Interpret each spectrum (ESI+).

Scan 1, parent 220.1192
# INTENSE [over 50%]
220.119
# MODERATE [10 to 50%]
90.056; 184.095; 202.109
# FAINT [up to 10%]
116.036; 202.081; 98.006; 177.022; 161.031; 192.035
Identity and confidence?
Composition C9H18NO5+; not identified further. This scan alone may not settle the call. RT = 0.8 min

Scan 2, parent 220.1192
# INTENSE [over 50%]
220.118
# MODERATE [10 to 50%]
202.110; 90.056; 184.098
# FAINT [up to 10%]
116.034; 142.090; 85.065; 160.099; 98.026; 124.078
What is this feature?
Composition C9H18NO5+; not identified further. This scan alone may not settle the call. RT = 0.8 min

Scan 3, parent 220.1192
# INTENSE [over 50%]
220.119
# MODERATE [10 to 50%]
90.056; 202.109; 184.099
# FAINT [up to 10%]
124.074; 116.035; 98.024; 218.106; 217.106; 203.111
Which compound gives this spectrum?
Ion formula probably C9H18NO5+. This scan alone may not settle the call. RT = 0.8 min

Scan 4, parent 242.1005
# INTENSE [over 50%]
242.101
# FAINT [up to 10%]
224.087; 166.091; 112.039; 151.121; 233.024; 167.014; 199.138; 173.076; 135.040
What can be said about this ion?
Composition C9H17NNaO5+; not identified further. This ion alone may not settle the call. RT = 0.8 min

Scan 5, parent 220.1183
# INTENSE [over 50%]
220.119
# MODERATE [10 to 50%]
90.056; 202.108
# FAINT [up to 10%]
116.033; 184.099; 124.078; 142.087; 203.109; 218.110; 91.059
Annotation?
Composition C9H18NO5+; not identified further. This scan alone may not settle the call. RT = 0.9 min

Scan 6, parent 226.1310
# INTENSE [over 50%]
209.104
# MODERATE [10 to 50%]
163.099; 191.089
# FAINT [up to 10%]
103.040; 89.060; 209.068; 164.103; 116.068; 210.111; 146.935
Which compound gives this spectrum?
Precursor loses NH3 to 209.104. Low-mass fragments fit 89.060 C4H9O2+. RT = 0.9 min

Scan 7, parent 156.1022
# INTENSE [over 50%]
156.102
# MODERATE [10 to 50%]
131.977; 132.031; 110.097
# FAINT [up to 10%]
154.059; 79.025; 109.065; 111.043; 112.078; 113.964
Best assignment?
Ion formula probably C8H14NO2+. RT = 1.2 min

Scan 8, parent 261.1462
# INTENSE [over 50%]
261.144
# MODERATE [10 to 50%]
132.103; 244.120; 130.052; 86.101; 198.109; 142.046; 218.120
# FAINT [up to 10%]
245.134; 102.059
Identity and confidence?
Composition C11H21N2O5+; not identified further. This scan alone may not settle the call. RT = 1.6 min

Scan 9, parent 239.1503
# INTENSE [over 50%]
239.150 [precursor]; 133.086; 89.060 [C4H9O2+]
# MODERATE [10 to 50%]
177.114; 195.122 [C8H19O5+ (loss of C2H4O)]; 192.102; 136.118; 151.098
# FAINT [up to 10%]
107.066; 122.062
What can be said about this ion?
[M+H]+ of C10H22O6, probably pentaethylene glycol, OCCOCCOCCOCCOCCO. Likely class: Organooxygen compounds. This scan alone may not settle the call. Estimated probability 0.83. RT = 1.7 min.
Ranked candidates for C10H22O6 [M+H]+: pentaethylene glycol, OCCOCCOCCOCCOCCO, p=83%; other, p=17%

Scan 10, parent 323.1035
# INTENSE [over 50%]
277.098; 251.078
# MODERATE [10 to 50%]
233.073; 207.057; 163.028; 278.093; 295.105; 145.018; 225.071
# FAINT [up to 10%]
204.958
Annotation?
Reads as metal adduct ion. Estimated probability 0.51. RT = 1.8 min

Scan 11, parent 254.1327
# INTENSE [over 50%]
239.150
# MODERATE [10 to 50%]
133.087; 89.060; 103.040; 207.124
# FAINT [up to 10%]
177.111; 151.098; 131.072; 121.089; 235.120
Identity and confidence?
No confident match or formula. RT = 1.8 min

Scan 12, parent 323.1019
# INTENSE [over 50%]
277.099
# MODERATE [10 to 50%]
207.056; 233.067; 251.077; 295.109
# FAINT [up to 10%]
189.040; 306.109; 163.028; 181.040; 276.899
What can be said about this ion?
Ion formula probably C18H15N2O4+. This scan alone may not settle the call. RT = 1.8 min

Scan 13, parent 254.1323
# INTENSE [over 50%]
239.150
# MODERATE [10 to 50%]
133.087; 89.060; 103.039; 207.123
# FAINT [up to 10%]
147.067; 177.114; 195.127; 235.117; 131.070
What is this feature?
No annotation. RT = 1.8 min

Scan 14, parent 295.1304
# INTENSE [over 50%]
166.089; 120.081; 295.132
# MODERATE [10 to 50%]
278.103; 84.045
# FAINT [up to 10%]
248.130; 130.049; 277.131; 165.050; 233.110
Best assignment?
Precursor loses NH3 to 278.103. Low-mass fragments fit 120.081 C8H10N+, 84.045 C4H6NO+. Often a marker: 120.081 (phenylalanine immonium), 84.045 (glutamate or glutamine fragment); isomers are possible. Candidate ion formulas, none certain: C11H23N2O5S+, score 0.24. RT = 2.0 min

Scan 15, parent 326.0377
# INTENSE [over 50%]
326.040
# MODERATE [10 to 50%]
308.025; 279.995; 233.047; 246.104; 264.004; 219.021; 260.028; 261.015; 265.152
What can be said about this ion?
Precursor loses C2H6O to 279.995. RT = 2.0 min

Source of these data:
Species: Homo sapiens
Acquired on: maXis
Study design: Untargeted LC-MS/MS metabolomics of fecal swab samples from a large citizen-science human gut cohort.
Material: feces
Extract: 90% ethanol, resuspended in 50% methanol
Clinical group: healthy
Data set: AmericanGut3K dataset
